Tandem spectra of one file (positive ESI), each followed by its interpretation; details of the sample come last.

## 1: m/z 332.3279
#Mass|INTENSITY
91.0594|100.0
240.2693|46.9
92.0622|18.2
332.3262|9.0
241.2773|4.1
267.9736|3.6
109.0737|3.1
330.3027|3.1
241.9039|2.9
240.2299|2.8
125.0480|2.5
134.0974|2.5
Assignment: Ion formula C23H42N+; adduct and structure open. Much of the strong signal is not assigned to this ion. Retention 469 s.

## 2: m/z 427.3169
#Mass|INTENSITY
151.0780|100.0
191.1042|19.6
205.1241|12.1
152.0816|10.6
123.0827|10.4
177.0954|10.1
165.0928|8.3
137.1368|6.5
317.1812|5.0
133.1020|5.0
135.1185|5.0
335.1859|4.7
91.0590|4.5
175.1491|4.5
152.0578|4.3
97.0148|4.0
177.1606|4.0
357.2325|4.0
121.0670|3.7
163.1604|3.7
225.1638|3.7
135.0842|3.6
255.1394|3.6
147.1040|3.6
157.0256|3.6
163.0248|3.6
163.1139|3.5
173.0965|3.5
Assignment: Tentative composition C28H43O3+. This scan alone may not settle the call. Much of the strong signal is not assigned to this ion. Retention 441 s.

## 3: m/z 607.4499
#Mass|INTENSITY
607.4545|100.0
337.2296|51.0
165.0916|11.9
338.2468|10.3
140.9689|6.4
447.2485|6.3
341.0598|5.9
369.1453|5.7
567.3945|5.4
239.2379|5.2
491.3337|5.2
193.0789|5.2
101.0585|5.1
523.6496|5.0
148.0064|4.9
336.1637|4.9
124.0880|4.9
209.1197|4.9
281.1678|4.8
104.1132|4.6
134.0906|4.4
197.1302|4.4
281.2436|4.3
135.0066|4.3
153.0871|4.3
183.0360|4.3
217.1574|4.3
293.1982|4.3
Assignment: Tentative composition C34H64NaO7+. This scan alone may not settle the call. Retention 456 s.

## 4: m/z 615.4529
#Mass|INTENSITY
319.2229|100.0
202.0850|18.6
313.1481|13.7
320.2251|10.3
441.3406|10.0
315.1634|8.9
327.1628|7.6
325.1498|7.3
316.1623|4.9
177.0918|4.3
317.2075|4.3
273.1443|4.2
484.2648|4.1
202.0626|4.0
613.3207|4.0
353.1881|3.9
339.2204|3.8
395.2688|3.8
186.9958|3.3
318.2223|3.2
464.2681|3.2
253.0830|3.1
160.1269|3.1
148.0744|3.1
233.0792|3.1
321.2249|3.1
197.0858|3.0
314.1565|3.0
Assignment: Tentative composition C36H64NaO6+. This scan alone may not settle the call. Estimated probability 0.84. Retention 438 s.
Peak assignments: m/z 177.0918 C11H13O2+ | m/z 317.2075 C18H30NaO3+ | m/z 319.2229 C18H32NaO3+

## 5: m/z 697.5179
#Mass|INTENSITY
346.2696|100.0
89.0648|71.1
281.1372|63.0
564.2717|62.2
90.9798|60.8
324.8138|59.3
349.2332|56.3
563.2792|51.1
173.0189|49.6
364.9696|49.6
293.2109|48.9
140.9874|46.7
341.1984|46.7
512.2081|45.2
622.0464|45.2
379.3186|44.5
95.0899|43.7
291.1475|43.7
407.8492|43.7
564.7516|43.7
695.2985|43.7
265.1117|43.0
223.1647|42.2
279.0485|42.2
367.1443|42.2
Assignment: Tentative composition C37H75N2NaO6P+. This ion alone may not settle the call. Retention 453 s.

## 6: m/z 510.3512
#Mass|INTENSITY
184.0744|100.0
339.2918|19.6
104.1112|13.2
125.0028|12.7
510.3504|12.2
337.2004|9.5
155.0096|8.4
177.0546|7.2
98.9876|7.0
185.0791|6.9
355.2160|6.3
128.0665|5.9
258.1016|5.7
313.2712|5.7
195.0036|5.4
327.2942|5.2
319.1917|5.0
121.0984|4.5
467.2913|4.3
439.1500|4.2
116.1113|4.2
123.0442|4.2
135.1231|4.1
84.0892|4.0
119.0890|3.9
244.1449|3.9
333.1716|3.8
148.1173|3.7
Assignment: C25H53NO7P+; most likely C25H52NO7P as [M+H]+. No structure assigned. Likely class: Glycerophospholipids. Estimated probability 0.80. Retention 414 s.
Peak assignments: m/z 123.0442 C7H7O2+ | m/z 155.0096 C3H8O5P+ | m/z 177.0546 C10H9O3+ | m/z 184.0744 C5H15NO4P+ | m/z 339.2918 C21H39O3+ | m/z 510.3504 precursor

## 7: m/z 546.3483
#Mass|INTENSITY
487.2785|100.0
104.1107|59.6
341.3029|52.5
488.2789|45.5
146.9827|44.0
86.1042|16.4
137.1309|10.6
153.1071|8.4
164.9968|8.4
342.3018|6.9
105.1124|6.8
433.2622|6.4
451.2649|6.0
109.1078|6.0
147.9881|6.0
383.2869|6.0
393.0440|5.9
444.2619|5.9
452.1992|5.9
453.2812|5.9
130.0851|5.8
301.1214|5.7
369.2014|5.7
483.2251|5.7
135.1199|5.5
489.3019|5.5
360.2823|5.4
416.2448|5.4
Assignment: Tentatively the lipid LPC 18:0 (C26H54NO7P, [M+Na]+). Estimated probability 0.50. Retention 434 s.
Peak assignments: m/z 146.9827 C2H5NaO4P+ | m/z 342.3018 C20H40NO3+ | m/z 369.2014 C16H34O7P+ | m/z 487.2785 C23H45NaO7P+ (C3H9N lost)

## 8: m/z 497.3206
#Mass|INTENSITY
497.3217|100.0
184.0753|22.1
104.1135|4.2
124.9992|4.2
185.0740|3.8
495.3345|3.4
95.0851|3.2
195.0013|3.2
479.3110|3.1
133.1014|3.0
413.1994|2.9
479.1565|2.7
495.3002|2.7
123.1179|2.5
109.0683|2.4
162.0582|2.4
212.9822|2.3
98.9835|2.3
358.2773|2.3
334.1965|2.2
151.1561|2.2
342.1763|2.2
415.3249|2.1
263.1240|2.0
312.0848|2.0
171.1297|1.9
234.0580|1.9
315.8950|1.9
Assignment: By mass alone: 133.1014 C10H13+, 123.1179 C9H15+. Retention 418 s.

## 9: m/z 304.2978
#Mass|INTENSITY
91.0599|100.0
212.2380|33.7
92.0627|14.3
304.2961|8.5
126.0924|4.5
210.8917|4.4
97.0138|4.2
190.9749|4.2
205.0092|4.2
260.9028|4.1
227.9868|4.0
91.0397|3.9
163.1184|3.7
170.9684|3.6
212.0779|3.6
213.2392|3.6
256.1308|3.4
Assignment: Ion formula C21H38N+; adduct and structure open. This scan alone may not settle the call. Much of the strong signal is not assigned to this ion. Retention 416 s.

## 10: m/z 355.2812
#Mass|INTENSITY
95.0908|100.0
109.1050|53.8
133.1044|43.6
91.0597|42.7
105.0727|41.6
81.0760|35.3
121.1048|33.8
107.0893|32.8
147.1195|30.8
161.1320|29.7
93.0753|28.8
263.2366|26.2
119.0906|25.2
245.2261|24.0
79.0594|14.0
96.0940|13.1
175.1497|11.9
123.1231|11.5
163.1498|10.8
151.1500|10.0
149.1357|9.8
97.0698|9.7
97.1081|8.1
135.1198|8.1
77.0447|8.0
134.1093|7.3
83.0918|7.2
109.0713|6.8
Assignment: Tentative composition C21H39O4+. This ion alone may not settle the call. Much of the strong signal is not assigned to this ion. Retention 466 s.

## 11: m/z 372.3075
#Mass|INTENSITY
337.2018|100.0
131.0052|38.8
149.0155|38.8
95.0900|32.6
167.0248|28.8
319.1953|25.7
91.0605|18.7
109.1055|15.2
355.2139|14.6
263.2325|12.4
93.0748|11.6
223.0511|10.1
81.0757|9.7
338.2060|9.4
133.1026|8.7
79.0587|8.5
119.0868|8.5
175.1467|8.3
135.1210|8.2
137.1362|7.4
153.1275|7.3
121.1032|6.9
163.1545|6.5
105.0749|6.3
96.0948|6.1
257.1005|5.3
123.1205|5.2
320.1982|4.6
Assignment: Ion formula C21H42NO4+; adduct and structure open. Much of the strong signal is not assigned to this ion. Retention 467 s.

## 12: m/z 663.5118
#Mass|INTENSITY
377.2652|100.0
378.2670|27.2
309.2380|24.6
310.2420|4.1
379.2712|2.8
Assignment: Tentative composition C38H72NaO7+. Estimated probability 0.51. Retention 470 s.
Peak assignments: m/z 377.2652 C21H38NaO4+

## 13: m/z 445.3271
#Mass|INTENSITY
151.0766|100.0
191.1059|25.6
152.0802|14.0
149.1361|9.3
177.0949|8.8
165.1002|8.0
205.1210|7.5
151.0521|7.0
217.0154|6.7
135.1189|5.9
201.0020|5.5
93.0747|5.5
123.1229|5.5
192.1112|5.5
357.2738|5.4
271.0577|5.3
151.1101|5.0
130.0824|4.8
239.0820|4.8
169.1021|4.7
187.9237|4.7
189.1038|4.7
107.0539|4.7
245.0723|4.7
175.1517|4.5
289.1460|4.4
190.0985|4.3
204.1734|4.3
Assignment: Tentative composition C28H45O4+. This scan alone may not settle the call. Estimated probability 0.86. Retention 442 s.
Peak assignments: m/z 151.0766 C9H11O2+ | m/z 169.1021 C13H13+ | m/z 191.1059 C12H15O2+ | m/z 289.1460 C17H21O4+

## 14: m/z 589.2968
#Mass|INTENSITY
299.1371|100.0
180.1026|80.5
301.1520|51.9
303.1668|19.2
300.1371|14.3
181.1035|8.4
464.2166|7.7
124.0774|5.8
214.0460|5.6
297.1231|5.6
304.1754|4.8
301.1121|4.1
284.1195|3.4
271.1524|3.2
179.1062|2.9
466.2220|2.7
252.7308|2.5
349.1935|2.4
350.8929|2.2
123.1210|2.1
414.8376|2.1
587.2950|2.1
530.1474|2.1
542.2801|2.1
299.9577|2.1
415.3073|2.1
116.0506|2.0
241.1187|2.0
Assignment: [M+H]+ of C33H40N4O6; a weak lead is C=CC1=C(C)C(Cc2[nH]c(Cc3[nH]c(C=C4NC(=O)C(C)=C4CC)c(C)c3CCC(=O)O)c(CCC(=O)O)c2C)NC1=O or something close to it. Likely class: Tetrapyrroles and derivatives. Estimated probability 0.51. Retention 428 s.
Peak assignments: m/z 180.1026 C10H14NO2+ | m/z 214.0460 C7H8N3O5+ | m/z 297.1231 C17H17N2O3+ | m/z 301.1520 C12H21N4O5+ | m/z 303.1668 C12H23N4O5+ | m/z 304.1754 C14H26NO6+ | m/z 464.2166 C26H30N3O5+

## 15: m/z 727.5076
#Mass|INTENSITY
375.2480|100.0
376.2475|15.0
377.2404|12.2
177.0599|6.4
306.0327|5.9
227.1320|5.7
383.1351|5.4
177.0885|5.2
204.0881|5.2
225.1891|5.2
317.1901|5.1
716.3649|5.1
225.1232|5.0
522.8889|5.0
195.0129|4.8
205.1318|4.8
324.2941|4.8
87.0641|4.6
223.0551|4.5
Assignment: Tentative composition C42H72NaO8+. This scan alone may not settle the call. Retention 448 s.

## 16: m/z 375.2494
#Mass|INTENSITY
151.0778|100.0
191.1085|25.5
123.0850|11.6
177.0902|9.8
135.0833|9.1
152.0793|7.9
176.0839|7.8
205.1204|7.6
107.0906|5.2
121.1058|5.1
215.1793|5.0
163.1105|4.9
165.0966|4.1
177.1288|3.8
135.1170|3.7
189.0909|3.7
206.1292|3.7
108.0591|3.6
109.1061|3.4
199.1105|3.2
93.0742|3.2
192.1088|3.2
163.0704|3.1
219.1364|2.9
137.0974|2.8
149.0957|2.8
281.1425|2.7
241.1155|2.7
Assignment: Tentative composition C23H35O4+. This scan alone may not settle the call. Much of the strong signal is not assigned to this ion. Retention 419 s.

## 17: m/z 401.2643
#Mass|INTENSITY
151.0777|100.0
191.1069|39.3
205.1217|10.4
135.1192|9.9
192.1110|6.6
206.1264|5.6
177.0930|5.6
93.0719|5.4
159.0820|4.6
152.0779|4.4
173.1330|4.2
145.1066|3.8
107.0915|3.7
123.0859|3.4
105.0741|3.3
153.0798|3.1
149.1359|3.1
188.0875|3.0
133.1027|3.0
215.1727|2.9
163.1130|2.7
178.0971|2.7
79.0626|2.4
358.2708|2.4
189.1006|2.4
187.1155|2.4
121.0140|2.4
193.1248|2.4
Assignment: Tentative composition C25H37O4+. Much of the strong signal is not assigned to this ion. Retention 439 s.

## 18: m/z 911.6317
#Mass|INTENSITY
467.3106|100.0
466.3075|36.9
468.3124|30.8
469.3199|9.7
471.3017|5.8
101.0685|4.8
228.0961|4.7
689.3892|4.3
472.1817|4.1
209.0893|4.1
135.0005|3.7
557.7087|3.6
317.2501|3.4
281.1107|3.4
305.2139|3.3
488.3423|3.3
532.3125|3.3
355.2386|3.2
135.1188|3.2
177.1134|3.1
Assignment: Tentative composition C56H88NaO8+. Estimated probability 0.64. Retention 442 s.
Peak assignments: m/z 467.3106 C28H44NaO4+ | m/z 469.3199 C26H45O7+

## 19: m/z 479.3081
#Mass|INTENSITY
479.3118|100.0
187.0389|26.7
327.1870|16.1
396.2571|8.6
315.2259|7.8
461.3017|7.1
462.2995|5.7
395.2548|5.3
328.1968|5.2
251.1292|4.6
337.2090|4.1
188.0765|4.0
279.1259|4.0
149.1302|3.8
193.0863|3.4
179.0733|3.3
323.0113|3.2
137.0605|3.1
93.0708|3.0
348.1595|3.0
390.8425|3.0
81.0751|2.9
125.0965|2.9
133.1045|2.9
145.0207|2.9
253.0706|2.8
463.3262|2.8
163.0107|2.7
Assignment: Mass differences fit H2O to 461.3017. By mass alone: 93.0708 C7H9+. Retention 469 s.

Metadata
Organism or sample type: Mus musculus
Instrument: maXis 4G
Sample metadata: treatment: vehicle; extract: methanol-water (7:3); time: time point 2; material: feces
Study: Bile acids gavage experiment
Accession: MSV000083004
